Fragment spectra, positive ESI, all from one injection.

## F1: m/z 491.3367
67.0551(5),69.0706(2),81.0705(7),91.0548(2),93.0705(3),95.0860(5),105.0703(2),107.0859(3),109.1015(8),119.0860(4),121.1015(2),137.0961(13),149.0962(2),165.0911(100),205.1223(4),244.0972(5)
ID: Ion formula probably C29H47O6+. Class: Prenol lipids. Estimated probability 0.83. Energy setting: 27.5.

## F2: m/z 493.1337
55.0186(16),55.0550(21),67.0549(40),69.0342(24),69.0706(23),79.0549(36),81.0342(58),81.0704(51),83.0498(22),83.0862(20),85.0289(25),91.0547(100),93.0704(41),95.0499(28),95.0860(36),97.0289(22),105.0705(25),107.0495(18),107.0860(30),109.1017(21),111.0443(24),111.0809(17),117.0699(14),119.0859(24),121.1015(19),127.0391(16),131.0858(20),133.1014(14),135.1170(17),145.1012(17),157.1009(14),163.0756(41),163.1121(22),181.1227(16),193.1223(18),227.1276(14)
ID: Small ions: 111.0443 C6H7O2+, 107.0860 C8H11+, 105.0705 C8H9+, 95.0860 C7H11+, 93.0704 C7H9+, 91.0547 C7H7+, 85.0289 C4H5O2+, 81.0704 C6H9+. Commonly read as 91.0547 (benzyl or tropylium), though other structures fit. Formula: undetermined. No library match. Energy setting: 27.5.

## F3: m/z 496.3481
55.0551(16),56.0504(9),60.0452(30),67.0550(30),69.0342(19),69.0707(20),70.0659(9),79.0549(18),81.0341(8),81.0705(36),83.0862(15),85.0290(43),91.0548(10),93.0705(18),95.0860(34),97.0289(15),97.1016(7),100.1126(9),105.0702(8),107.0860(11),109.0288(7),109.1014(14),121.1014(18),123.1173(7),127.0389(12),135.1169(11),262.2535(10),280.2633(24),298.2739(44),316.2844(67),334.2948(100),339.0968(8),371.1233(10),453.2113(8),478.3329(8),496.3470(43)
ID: Mass differences fit C6H10O5 to 334.2948, C6H12O6 to 316.2844. Ion formula probably C24H50NO9+. Estimated probability 0.79. Energy setting: 27.5.

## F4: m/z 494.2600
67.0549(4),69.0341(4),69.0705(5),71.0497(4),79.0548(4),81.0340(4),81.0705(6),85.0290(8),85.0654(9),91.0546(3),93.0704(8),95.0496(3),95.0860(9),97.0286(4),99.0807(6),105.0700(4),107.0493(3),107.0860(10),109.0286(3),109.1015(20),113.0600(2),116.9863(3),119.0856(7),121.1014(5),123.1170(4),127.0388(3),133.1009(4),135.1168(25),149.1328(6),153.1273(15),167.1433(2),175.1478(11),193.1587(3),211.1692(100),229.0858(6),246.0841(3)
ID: Likely formula C22H36O11 ([M+NH4]+, ion C22H40NO11+). Estimated probability 0.87. Energy setting: 27.5.

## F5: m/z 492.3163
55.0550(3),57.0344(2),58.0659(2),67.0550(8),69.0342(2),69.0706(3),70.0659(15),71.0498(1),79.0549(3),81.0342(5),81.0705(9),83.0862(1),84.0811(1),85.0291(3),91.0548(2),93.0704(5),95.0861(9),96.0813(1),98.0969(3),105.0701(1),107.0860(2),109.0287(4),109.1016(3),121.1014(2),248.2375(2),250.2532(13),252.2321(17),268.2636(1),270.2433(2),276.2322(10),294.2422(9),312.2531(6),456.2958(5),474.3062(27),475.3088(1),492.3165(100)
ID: Mass differences fit H2O to 474.3062, 2 H2O to 456.2958, C6H12O6 to 312.2531. Likely formula C24H45NO9 ([M+H]+, ion C24H46NO9+). Estimated probability 0.89. Energy setting: 27.5.

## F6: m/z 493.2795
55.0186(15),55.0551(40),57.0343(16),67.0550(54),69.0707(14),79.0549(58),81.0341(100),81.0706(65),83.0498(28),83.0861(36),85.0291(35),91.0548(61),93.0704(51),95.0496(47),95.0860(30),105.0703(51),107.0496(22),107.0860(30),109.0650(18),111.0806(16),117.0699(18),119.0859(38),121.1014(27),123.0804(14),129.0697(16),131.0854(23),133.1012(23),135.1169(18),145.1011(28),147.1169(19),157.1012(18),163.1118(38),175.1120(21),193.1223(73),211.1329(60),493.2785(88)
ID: Ion formula probably C27H41O8+. Estimated probability 0.81. Energy setting: 27.5.

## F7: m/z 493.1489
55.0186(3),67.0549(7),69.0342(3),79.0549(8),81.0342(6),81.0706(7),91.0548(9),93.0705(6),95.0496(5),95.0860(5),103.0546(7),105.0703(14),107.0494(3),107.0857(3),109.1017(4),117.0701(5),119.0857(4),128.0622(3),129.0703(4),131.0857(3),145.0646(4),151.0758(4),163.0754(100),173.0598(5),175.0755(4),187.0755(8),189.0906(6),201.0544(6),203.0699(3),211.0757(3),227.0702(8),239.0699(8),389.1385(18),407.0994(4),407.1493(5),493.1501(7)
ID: Ion formula probably C27H25O9+. Estimated probability 0.61. Energy setting: 27.5.

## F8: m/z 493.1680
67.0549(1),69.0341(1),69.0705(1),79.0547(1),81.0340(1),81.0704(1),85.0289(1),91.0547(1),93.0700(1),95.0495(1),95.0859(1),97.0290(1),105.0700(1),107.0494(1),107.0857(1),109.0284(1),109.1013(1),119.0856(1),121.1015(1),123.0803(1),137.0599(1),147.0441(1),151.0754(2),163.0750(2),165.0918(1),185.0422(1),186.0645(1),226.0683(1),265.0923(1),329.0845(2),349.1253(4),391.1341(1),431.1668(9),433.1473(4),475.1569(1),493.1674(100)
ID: Mass differences fit C2H4O2 to 433.1473. Likely formula C22H30O11 ([M+Na]+, ion C22H30NaO11+). Estimated probability 0.98. Energy setting: 27.5.
Candidates for C22H30O11 [M+Na]+, with the chance of each: C=CCc1ccc(OC2OC(COC(=O)CC(C)(O)CC(=O)O)C(O)C(O)C2O)c(OC)c1 (in silico): 16% | none of these: 84%

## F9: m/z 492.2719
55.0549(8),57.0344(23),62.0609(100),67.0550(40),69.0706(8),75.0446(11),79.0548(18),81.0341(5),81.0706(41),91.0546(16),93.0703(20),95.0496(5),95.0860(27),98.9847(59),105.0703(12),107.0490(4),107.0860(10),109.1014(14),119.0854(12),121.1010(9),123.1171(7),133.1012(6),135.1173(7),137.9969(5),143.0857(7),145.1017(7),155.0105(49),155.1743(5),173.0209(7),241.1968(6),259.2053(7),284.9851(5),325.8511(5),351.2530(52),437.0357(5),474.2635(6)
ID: Mass differences fit C2H8NO4P to 351.2530. Probably PE 18:2, C23H42NO8P, as [M+H]+. Estimated probability 0.77. Energy setting: 27.5.

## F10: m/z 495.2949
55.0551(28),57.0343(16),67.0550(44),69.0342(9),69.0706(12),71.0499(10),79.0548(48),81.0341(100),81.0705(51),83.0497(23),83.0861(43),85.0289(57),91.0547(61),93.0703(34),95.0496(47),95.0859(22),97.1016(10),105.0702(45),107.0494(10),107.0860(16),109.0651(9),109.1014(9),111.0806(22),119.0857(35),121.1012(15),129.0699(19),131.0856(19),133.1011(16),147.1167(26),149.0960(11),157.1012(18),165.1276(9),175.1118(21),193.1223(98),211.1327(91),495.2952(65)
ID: Ion formula probably C27H43O8+. Estimated probability 0.83. Energy setting: 27.5.

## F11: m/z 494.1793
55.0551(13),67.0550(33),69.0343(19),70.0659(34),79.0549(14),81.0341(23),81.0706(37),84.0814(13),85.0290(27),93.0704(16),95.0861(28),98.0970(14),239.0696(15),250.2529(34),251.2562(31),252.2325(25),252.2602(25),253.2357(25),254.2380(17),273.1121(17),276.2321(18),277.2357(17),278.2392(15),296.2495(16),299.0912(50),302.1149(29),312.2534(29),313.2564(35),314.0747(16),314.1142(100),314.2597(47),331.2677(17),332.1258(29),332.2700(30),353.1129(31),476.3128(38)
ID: Small ions: 98.0970 C6H12N+, 95.0861 C7H11+, 93.0704 C7H9+, 85.0290 C4H5O2+, 84.0814 C5H10N+. Formula: undetermined. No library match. Energy setting: 27.5.

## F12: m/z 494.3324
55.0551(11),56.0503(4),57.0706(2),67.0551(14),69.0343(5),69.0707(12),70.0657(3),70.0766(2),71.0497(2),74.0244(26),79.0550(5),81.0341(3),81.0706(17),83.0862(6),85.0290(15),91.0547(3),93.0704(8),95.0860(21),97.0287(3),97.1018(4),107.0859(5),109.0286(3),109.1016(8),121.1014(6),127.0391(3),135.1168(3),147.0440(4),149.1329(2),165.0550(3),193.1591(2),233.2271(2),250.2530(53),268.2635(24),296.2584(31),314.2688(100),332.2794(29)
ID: Mass differences fit C6H10O5 to 332.2794, C6H12O6 to 314.2688. Likely formula C24H47NO9 ([M+H]+, ion C24H48NO9+). Class: Fatty Acyls. Estimated probability 0.83. Energy setting: 27.5.
Candidates for C24H47NO9 [M+H]+, with the chance of each: CC(C)CCCCCCCCCCC(O)C(O)C(COC1OC(CO)C(O)C(O)C1O)NC=O: 21% | NC(CO)C(CCCCCCCCCCCCCCC(=O)O)OC1OC(CO)C(O)C(O)C1O: 7% | none of these: 72%

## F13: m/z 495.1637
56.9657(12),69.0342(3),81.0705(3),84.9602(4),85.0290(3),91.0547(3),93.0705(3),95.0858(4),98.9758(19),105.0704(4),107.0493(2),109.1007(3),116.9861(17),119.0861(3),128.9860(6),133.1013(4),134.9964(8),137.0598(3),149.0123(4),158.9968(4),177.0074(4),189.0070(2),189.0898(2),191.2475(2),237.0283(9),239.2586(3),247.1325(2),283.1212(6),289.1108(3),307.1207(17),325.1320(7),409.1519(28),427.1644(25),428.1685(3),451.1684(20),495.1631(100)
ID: Small ions: 133.1013 C10H13+, 119.0861 C9H11+, 105.0704 C8H9+, 95.0858 C7H11+, 93.0705 C7H9+, 91.0547 C7H7+, 85.0290 C4H5O2+, 81.0705 C6H9+. Formula: undetermined. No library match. Energy setting: 27.5.

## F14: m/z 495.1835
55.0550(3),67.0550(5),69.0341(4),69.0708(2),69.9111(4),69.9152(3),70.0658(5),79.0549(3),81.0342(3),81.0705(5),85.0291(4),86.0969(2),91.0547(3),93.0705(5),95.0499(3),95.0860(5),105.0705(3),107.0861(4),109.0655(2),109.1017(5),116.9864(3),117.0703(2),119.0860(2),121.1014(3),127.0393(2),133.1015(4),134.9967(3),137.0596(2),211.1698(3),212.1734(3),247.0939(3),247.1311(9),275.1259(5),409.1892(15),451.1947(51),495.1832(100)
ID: Mass differences fit CO2 to 451.1947. Small ions: 133.1015 C10H13+, 121.1014 C9H13+, 109.1017 C8H13+, 107.0861 C8H11+, 105.0705 C8H9+, 95.0860 C7H11+, 93.0705 C7H9+, 81.0705 C6H9+. Formula: undetermined. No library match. Energy setting: 27.5.

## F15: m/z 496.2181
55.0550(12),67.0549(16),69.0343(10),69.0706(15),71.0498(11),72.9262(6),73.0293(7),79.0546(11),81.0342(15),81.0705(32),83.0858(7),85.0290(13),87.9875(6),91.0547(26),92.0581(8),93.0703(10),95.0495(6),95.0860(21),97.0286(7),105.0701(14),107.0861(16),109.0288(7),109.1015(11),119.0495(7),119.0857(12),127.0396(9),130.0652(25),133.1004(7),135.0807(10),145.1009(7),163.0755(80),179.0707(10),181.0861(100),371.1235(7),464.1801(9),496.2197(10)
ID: Ion formula probably C24H34NO10+. Estimated probability 0.57. Energy setting: 27.5.

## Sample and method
Organism listed for the study: Morus alba
Acquired on: Q Exactive
Study: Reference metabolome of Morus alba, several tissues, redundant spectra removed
